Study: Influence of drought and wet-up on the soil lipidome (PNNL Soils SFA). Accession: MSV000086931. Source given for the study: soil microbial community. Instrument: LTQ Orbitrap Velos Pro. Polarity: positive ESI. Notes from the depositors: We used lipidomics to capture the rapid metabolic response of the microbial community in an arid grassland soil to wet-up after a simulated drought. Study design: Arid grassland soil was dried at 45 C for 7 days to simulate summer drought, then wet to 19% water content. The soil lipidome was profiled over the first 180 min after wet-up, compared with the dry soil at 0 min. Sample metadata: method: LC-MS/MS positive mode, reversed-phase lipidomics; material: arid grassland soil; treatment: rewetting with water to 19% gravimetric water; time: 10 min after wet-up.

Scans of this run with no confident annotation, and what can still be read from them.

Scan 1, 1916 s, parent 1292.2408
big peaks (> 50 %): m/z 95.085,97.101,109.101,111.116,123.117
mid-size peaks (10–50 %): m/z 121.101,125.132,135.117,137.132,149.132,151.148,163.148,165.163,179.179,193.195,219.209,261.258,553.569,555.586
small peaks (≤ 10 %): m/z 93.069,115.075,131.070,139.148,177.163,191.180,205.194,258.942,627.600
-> Small ions: 165.163 C12H21+, 163.148 C12H19+, 151.148 C11H19+, 149.132 C11H17+, 139.148 C10H19+, 137.132 C10H17+, 135.117 C10H15+, 131.070 C6H11O3+, 125.132 C9H17+, 123.117 C9H15+, 121.101 C9H13+, 115.075 C6H11O2+, 111.116 C8H15+, 109.101 C8H13+, 97.101 C7H13+, 95.085 C7H11+, 93.069 C7H9+.

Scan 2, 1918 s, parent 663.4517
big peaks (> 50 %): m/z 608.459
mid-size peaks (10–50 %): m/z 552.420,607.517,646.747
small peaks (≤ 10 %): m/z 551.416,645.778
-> Composition C42H64O4P+; not identified further. A better scan would help confirm this. Some main peaks are unassigned, so the spectrum may be mixed.

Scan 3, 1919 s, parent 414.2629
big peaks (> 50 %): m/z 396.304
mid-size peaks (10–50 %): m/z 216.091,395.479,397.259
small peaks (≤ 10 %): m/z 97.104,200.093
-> Composition C25H36NO4+; not identified further. A better scan would help confirm this.

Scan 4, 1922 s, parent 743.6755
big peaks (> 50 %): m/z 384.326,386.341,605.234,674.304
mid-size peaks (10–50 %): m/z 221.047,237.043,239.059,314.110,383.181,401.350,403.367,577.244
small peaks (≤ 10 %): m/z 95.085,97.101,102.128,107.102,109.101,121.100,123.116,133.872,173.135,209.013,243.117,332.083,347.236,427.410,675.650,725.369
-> Ion formula probably C49H88N2NaO+. A better scan would help confirm this.

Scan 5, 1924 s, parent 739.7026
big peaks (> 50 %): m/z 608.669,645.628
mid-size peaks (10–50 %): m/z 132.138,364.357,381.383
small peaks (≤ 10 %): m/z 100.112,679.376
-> Formula candidates: C49H91N2O2+ (score 0.58, explains 78%). If C49H91N2O2+: fragments: 645.628 C42H81N2O2+, 608.669 C41H86NO+, 381.383 C24H49N2O+, 364.357 C24H46NO+, 132.138 C7H18NO+, 100.112 C6H14N+.

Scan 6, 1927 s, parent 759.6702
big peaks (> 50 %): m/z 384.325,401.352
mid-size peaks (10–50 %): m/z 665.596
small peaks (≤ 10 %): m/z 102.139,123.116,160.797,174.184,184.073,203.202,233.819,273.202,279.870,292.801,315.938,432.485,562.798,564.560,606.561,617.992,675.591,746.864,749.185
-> Formula candidates: C44H92N2O5P+ (score 0.10, explains 57%).

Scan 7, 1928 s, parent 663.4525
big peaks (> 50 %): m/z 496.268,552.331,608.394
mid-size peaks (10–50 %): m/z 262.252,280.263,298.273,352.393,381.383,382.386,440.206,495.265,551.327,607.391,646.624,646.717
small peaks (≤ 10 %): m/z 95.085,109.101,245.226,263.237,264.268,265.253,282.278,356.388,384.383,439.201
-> Composition C42H64O4P+; not identified further. Some main peaks are unassigned, so the spectrum may be mixed.

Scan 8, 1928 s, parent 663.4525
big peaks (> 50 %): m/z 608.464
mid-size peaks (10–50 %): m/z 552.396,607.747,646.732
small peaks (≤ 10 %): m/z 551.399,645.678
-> Composition C42H64O4P+; not identified further. A better scan would help confirm this. Some main peaks are unassigned, so the spectrum may be mixed.

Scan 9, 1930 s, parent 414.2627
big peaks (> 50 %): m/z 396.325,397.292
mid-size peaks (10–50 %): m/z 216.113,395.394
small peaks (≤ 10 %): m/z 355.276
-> Composition C25H36NO4+; not identified further. A better scan would help confirm this. Some main peaks are unassigned, so the spectrum may be mixed.

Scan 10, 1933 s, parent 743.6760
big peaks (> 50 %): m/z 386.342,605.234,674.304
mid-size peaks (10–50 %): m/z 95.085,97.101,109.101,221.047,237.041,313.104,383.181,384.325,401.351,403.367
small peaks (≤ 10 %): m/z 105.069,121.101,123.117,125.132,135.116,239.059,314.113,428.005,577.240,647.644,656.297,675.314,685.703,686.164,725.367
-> Ion formula probably C49H88N2NaO+. A better scan would help confirm this.

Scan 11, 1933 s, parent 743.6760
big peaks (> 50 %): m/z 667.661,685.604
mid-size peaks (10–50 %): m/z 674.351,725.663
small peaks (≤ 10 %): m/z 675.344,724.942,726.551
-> Ion formula probably C49H88N2NaO+. A better scan would help confirm this.

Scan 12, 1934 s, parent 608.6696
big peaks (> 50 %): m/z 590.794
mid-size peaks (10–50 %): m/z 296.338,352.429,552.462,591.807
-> Reads as inorganic or metal-containing ion. A better scan would help confirm this. Estimated probability 0.78.

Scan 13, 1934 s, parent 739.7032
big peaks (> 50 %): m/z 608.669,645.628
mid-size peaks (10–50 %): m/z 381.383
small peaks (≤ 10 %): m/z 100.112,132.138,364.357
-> Formula candidates: C49H91N2O2+ (score 0.66, explains 87%). If C49H91N2O2+: assigned ions: 645.628 C42H81N2O2+, 608.669 C41H86NO+, 381.383 C24H49N2O+, 364.357 C24H46NO+, 132.138 C7H18NO+, 100.112 C6H14N+.

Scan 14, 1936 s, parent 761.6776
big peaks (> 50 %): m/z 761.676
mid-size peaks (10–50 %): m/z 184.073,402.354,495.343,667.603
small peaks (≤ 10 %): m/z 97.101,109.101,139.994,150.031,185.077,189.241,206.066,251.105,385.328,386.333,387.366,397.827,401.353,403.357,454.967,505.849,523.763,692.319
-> Small ions: 109.101 C8H13+, 97.101 C7H13+.

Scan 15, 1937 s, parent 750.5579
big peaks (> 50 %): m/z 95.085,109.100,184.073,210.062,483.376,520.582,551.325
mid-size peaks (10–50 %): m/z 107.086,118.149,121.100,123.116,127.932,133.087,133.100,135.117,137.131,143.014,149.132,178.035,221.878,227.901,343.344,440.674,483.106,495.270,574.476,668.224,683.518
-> Small ions: 149.132 C11H17+, 135.117 C10H15+, 133.100 C10H13+, 123.116 C9H15+, 121.100 C9H13+, 109.100 C8H13+, 107.086 C8H11+, 95.085 C7H11+.

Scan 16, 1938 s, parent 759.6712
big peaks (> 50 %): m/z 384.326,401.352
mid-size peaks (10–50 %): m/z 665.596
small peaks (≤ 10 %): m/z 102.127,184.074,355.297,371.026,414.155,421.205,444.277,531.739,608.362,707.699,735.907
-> Formula candidates: C44H92N2O5P+ (score 0.23, explains 62%).

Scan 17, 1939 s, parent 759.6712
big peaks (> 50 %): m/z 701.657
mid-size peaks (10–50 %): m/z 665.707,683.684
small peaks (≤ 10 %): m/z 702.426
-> Formula candidates: C44H92N2O5P+ (score 0.17, explains 65%).

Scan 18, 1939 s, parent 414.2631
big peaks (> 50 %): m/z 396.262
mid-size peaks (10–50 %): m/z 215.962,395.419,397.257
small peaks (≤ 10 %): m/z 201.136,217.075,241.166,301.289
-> Composition C25H36NO4+; not identified further. A better scan would help confirm this. Some main peaks are unassigned, so the spectrum may be mixed.

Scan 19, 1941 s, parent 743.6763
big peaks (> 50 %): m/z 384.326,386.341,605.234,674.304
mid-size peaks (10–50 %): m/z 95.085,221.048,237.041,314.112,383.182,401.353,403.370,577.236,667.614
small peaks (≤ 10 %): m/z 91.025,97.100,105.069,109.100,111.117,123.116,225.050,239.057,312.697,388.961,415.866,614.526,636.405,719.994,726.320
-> Ion formula probably C49H88N2NaO+. A better scan would help confirm this.
